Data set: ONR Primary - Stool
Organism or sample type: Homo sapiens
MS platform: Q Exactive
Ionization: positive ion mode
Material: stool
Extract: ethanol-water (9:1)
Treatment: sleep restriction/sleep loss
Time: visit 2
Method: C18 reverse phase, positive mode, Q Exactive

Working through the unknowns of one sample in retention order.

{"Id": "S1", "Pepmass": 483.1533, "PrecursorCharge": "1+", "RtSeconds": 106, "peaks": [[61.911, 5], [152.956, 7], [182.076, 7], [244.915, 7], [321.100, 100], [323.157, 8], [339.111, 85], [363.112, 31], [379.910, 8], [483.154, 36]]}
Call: Neutral losses: C6H10O5 to 321.100. Candidate ion formulas, none certain: C20H27N4O8S+ 0.11. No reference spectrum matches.

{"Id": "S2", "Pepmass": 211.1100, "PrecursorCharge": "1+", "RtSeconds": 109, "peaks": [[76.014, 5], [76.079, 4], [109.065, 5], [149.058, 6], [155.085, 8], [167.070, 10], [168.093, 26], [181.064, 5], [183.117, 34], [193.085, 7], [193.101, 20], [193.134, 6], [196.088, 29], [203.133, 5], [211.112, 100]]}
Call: C15H15O+; most likely C15H14O as [M+H]+. No structure assigned. (p = 0.72).
Annotated peaks: 109.065 C7H9O+; 155.085 C12H11+; 168.093 C13H12+•; 181.064 C13H9O+; 183.117 C14H15+; 193.101 C15H13+; 196.088 C14H12O+•; 211.112 C15H15O+ precursor

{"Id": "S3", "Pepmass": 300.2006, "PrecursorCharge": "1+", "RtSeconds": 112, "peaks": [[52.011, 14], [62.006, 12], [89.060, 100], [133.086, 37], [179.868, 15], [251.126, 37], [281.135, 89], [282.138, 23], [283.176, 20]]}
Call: Likely Hexaethylene glycol, OCCOCCOCCOCCOCCOCCO (C12H26O7, [M+NH4]+).

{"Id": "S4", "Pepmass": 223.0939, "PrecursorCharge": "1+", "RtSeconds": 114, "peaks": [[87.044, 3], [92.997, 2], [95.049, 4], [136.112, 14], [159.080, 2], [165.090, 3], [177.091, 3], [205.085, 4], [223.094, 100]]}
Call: By mass alone: 95.049 C6H7O+, 87.044 C4H7O2+. Formula: undetermined. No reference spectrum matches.

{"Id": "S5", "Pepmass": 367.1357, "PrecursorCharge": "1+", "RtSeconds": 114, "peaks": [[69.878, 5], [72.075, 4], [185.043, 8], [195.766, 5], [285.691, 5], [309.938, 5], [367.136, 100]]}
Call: The ion is C16H24NaO8+. A better scan would help confirm this.

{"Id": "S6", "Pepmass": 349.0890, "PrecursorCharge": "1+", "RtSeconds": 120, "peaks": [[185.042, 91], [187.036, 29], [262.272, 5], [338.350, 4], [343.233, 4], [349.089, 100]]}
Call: C15H18NaO8+; most likely C15H18O8 as [M+Na]+. No structure assigned. (p = 0.88).
Annotated peaks: 185.042 C6H10NaO5+; 187.036 C9H8NaO3+; 349.089 C15H18NaO8+ precursor
Possible structures for C15H18O8 [M+Na]+ (probability): 28% Coumaroyl Hexoside, O=C(C=Cc1ccc(O)cc1)OC1OC(CO)C(O)C(O)C1O; 8% O=C(O)C=Cc1ccc(OC2OC(CO)C(O)C(O)C2O)cc1; 6% O=C(O)C=Cc1ccccc1OC1OC(CO)C(O)C(O)C1O; 5% O=C(C=C(O)c1ccccc1)OC1OC(CO)C(O)C(O)C1O; 53% something else

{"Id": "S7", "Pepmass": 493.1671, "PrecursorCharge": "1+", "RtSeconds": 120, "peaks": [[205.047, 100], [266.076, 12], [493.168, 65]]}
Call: C22H30NaO11+; most likely C22H30O11 as [M+Na]+. No structure assigned. (p = 0.74).
Annotated peaks: 205.047 C9H10NaO4+; 266.076 C11H15NaO6+•; 493.168 C22H30NaO11+ precursor
Possible structures for C22H30O11 [M+Na]+ (probability): 17% COc1cc(C(O)C(CO)Oc2c(OC)cc(C(O)C(O)CO)cc2OC)cc(OC)c1O (in silico); 83% something else

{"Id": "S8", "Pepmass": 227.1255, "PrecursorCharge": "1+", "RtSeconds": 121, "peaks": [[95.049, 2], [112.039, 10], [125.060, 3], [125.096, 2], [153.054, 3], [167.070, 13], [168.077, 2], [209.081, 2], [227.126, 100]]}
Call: By mass alone: 153.054 C8H9O3+. Formula: undetermined. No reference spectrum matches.

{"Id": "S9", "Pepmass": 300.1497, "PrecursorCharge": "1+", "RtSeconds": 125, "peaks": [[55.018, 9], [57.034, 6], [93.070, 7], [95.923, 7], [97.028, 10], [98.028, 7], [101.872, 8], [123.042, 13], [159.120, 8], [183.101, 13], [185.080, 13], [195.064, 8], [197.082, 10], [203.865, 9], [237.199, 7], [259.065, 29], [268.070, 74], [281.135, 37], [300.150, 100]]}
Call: By mass alone: 97.028 C5H5O2+, 93.070 C7H9+, 55.018 C3H3O+. Formula: undetermined. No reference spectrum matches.

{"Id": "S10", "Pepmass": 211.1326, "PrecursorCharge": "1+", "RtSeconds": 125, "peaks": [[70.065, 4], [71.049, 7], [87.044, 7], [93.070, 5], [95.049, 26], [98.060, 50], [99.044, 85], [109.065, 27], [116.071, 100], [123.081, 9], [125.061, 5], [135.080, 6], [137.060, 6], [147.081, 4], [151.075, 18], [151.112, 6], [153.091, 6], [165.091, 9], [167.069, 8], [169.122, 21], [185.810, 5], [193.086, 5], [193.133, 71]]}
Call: C12H19O3+; most likely C12H18O3 as [M+H]+. No structure assigned.

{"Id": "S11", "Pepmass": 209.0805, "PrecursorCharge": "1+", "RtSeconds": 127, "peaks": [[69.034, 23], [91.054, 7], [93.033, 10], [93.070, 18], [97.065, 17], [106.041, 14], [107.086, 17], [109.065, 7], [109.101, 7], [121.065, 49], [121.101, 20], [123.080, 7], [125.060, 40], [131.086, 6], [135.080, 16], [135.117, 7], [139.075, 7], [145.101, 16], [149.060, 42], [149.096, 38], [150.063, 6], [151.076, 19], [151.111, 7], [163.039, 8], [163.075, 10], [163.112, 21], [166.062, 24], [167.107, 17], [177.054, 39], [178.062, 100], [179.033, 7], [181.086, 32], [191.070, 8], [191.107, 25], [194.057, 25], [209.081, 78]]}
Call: The ion is C11H13O4+. A better scan would help confirm this. (p = 0.98).
Annotated peaks: 69.034 C4H5O+; 91.054 C7H7+; 93.033 C6H5O+; 93.070 C7H9+; 97.065 C6H9O+; 106.041 C7H6O+•; 107.086 C8H11+; 109.065 C7H9O+; 109.101 C8H13+; 121.065 C8H9O+; 121.101 C9H13+; 123.080 C8H11O+; 125.060 C7H9O2+; 131.086 C10H11+; 135.080 C9H11O+; 139.075 C8H11O2+; 149.060 C9H9O2+; 151.076 C9H11O2+; 163.039 C9H7O3+; 163.075 C10H11O2+; 166.062 C9H10O3+•; 177.054 C10H9O3+; 178.062 C10H10O3+•; 179.033 C9H7O4+; 181.086 C10H13O3+; 191.070 C11H11O3+; 194.057 C10H10O4+•; 209.081 C11H13O4+ precursor

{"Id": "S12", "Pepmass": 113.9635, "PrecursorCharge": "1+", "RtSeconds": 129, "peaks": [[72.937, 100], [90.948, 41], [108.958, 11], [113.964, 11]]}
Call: Likely iron adduct ion: FeC2H4NO+. (p = 0.97)

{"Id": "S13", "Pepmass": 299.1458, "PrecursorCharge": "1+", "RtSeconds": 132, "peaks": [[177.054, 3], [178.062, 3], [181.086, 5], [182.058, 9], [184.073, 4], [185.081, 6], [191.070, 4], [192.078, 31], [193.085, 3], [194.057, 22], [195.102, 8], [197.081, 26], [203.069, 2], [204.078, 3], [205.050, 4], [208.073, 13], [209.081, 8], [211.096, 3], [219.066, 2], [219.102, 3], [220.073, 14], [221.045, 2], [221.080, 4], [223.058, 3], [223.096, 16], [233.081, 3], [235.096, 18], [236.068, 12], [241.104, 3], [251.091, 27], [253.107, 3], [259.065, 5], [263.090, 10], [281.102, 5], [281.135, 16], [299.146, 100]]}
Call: Neutral losses: H2O to 281.135. Formula: undetermined. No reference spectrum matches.

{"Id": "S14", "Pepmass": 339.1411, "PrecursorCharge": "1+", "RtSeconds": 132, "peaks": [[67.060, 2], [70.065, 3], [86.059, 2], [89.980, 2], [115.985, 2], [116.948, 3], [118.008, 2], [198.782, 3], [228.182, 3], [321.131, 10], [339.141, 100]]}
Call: Neutral losses: H2O to 321.131. By mass alone: 70.065 C4H8N+. Commonly read as 70.065 (proline immonium), though other structures fit. Formula: undetermined. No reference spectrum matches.

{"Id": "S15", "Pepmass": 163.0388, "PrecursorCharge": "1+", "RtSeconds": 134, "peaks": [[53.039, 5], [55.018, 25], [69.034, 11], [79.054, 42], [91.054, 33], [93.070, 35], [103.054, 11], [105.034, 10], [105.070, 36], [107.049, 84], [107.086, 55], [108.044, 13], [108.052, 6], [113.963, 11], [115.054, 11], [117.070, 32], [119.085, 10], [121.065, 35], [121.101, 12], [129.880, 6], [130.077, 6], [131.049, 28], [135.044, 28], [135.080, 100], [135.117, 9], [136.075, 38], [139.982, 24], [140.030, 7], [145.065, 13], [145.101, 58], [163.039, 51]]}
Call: The ion is C9H7O3+.

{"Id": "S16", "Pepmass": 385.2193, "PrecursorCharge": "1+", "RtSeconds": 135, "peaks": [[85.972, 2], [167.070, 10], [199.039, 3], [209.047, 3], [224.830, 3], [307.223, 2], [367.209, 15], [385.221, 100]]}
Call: Neutral losses: H2O to 367.209. Formula: undetermined. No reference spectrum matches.
